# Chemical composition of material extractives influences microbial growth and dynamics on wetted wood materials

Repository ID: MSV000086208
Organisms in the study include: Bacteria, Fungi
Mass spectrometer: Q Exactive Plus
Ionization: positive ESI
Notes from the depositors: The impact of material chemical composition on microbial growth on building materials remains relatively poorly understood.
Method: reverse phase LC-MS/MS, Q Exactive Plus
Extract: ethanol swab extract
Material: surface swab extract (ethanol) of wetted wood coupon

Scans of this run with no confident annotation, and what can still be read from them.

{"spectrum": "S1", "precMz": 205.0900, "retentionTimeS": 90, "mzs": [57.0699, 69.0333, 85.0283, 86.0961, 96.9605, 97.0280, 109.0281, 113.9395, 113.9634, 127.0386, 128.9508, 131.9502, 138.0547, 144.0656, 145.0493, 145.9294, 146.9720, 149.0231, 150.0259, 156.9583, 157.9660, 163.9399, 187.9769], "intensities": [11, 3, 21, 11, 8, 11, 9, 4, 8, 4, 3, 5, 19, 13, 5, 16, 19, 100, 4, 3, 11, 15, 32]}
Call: Probably not a sample metabolite as such: calcium adduct ion, CaC9H18ONa+.

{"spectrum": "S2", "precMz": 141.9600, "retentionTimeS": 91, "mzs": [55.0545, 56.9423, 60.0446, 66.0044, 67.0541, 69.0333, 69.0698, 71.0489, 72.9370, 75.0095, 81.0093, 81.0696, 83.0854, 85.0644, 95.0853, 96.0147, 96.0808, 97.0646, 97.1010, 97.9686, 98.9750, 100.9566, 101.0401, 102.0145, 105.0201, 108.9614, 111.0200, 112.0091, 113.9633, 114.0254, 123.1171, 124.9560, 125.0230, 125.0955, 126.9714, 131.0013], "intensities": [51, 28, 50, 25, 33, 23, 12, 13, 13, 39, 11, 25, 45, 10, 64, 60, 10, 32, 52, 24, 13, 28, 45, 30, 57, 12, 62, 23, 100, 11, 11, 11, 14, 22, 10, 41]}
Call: Probably not a sample metabolite as such: iron adduct ion, FeC3H4NO2+. This scan alone may not settle the call.

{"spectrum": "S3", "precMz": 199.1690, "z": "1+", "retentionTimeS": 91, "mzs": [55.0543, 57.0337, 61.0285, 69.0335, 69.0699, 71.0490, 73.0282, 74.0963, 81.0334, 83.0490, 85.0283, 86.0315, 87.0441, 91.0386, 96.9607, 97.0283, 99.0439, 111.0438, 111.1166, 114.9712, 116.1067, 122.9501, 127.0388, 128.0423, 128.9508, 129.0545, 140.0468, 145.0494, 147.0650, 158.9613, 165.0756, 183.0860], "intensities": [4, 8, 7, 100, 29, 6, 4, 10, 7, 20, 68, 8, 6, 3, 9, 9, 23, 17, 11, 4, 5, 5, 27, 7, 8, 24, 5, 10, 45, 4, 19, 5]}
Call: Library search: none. No formula scored well. Low-mass fragments fit 111.1166 C8H15+, 87.0441 C4H7O2+, 69.0699 C5H9+, 61.0285 C2H5O2+, 57.0337 C3H5O+.

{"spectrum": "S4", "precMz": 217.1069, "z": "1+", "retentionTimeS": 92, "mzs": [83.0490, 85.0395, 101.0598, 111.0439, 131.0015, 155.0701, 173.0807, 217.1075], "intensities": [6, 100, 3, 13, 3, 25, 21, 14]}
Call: Composition C10H17O5+; not identified further. This scan alone may not settle the call. Much of the strong signal is not assigned to this ion.

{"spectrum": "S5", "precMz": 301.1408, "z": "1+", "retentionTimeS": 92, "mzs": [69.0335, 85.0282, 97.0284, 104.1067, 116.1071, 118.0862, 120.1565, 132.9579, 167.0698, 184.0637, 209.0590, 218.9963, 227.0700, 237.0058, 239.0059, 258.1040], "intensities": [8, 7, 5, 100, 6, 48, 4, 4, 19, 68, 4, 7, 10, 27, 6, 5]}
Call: Composition C16H22NaO4+; not identified further. This ion alone may not settle the call. Much of the strong signal is not assigned to this ion.

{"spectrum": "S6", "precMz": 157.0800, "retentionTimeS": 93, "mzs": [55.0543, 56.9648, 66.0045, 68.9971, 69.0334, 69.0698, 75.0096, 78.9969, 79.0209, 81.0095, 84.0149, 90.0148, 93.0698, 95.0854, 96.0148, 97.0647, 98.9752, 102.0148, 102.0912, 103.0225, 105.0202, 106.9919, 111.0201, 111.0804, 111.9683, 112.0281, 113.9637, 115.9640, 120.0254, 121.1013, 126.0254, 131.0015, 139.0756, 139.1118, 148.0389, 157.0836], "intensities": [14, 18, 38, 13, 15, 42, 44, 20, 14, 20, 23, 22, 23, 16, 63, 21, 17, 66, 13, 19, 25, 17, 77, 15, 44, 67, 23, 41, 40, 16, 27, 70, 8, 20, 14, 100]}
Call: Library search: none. No formula scored well. Low-mass fragments fit 69.0698 C5H9+, 55.0543 C4H7+.

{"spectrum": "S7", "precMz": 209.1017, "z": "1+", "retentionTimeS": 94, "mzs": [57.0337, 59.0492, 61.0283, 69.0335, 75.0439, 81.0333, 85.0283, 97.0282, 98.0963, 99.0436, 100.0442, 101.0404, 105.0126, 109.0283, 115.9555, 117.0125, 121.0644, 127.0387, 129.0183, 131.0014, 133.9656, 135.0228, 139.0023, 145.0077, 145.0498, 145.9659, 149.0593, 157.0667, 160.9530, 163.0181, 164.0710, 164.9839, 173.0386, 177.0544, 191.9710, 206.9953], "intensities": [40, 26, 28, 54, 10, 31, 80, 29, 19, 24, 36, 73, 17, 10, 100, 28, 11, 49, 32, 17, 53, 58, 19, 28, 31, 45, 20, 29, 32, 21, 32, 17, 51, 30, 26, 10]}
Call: Likely formula C8H16O6 ([M+H]+, ion C8H17O6+). Much of the strong signal is not assigned to this ion.

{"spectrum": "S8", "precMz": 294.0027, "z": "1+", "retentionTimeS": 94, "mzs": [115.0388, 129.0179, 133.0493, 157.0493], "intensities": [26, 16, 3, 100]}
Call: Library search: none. Formula candidates: C7H8N3O8S+ (79% of fragment height).

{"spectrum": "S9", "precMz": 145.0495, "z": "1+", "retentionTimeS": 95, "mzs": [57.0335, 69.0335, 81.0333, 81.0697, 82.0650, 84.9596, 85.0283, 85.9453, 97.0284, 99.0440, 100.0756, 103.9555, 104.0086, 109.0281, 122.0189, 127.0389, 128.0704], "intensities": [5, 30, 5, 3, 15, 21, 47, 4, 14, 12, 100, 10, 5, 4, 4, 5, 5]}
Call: Tentative composition C6H9O4+. Possibly formed in the source.

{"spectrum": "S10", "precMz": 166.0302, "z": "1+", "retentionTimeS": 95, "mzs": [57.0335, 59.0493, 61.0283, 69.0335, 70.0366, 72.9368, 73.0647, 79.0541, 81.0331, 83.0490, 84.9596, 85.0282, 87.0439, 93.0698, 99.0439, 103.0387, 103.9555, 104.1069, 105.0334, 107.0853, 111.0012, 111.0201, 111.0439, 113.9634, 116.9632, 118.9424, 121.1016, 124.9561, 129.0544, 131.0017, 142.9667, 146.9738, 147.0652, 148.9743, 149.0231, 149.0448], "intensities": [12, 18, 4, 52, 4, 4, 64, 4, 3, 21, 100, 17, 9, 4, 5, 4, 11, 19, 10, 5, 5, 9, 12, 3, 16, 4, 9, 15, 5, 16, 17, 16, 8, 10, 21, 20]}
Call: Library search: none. No formula scored well. Low-mass fragments fit 87.0439 C4H7O2+.

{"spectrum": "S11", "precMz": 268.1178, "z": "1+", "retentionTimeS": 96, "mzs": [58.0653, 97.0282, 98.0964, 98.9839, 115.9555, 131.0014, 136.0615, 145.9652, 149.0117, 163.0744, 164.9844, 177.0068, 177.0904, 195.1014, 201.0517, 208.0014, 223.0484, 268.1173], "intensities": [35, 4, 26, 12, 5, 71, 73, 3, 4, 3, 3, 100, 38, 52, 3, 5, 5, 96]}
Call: Tentative composition C13H18NO5+. This scan alone may not settle the call.
Peak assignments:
58.0653 C3H8N+
98.0964 C6H12N+
136.0615 C4H10NO4+
177.0904 C11H13O2+ (C2H5NO3 lost)
195.1014 C11H15O3+ (C2H3NO2 lost)
268.1173 precursor

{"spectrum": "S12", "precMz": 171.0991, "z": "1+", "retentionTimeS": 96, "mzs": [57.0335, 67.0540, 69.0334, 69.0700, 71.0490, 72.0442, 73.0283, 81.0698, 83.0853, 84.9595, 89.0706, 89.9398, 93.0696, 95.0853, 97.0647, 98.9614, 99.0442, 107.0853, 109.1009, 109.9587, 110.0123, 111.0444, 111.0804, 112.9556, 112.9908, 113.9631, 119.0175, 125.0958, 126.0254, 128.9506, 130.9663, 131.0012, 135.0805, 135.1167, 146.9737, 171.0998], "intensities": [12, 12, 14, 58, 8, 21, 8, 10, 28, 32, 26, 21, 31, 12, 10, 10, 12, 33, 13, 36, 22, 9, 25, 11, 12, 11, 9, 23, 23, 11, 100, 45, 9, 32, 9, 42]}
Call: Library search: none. No formula scored well.

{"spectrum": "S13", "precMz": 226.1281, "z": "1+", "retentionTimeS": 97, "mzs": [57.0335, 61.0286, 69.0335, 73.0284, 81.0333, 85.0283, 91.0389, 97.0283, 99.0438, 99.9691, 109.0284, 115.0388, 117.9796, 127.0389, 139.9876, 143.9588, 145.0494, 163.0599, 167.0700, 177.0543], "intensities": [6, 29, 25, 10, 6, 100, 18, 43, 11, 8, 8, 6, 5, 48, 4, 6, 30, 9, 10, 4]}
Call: Tentatively Eleutheroside C, CCOC1OC(CO)C(O)C(O)C1O or a related isomer (C8H16O6, [M+NH4]+).
Chance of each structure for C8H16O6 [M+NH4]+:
0.62 Eleutheroside C, CCOC1OC(CO)C(O)C(O)C1O
0.05 5-ethoxy-2-(hydroxymethyl)oxane-3,4,5-triol, CCOC1(O)COC(CO)C(O)C1O
0.33 none of these
Peak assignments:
57.0335 C3H5O+
61.0286 C2H5O2+
69.0335 C4H5O+
73.0284 C3H5O2+
81.0333 C5H5O+
85.0283 C4H5O2+
91.0389 C3H7O3+
97.0283 C5H5O2+
99.0438 C5H7O2+
109.0284 C6H5O2+
115.0388 C5H7O3+
127.0389 C6H7O3+ (C2H13NO3 lost)
145.0494 C6H9O4+ (C2H11NO2 lost)
163.0599 C6H11O5+ (C2H9NO lost)

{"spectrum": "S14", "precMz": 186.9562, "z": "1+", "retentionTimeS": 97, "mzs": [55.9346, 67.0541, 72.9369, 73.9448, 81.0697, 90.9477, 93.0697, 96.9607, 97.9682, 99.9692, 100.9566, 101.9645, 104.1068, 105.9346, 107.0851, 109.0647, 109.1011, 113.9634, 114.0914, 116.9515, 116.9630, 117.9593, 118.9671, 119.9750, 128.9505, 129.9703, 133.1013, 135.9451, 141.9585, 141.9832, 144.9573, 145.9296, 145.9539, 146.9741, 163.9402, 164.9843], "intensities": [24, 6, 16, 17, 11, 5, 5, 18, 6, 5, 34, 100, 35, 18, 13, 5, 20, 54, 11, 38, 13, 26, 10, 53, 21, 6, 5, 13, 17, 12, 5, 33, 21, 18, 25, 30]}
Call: Reads as inorganic or metal-containing ion.

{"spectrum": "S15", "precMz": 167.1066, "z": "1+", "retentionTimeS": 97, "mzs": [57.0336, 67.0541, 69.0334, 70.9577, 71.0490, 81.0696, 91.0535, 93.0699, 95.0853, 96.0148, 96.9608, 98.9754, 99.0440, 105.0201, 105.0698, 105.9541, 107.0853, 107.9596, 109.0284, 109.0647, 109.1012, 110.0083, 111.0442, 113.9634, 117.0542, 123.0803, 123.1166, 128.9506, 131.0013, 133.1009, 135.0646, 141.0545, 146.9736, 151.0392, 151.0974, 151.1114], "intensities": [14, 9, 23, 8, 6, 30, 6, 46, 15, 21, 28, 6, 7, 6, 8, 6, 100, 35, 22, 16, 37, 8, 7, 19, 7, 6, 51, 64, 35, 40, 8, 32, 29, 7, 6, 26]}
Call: Likely formula C10H14O2 ([M+H]+, ion C10H15O2+).
Chance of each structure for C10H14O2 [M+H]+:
0.07 Nepetalactone, CC1=COC(=O)C2C(C)CCC12
0.04 Wine lactone, CC1=CC2OC(=O)C(C)C2CC1
0.89 none of these
Peak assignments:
57.0336 C3H5O+
67.0541 C5H7+
69.0334 C4H5O+ (C6H10O lost)
71.0490 C4H7O+ (C6H8O lost)
81.0696 C6H9+ (C4H6O2 lost)
91.0535 C7H7+ (C3H8O2 lost)
93.0699 C7H9+ (C3H6O2 lost)
95.0853 C7H11+ (C3H4O2 lost)
99.0440 C5H7O2+ (C5H8 lost)
105.0698 C8H9+ (C2H6O2 lost)
107.0853 C8H11+ (C2H4O2 lost)
109.0284 C6H5O2+ (C4H10 lost)
109.0647 C7H9O+ (C3H6O lost)
109.1012 C8H13+ (C2H2O2 lost)
111.0442 C6H7O2+ (C4H8 lost)
123.0803 C8H11O+ (C2H4O lost)
123.1166 C9H15+ (CO2 lost)

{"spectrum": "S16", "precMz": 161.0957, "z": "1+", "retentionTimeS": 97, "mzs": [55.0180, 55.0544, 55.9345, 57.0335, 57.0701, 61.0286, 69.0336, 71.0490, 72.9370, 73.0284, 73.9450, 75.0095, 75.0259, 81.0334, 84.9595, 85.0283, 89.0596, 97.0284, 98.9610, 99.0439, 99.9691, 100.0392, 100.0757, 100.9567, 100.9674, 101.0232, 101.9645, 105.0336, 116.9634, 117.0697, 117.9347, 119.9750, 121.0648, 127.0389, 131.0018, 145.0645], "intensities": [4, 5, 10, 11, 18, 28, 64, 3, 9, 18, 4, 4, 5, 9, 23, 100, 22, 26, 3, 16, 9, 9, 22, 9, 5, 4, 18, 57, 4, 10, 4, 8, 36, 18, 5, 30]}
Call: Tentative composition C9H14NaO+. This ion alone may not settle the call. Much of the strong signal is not assigned to this ion.
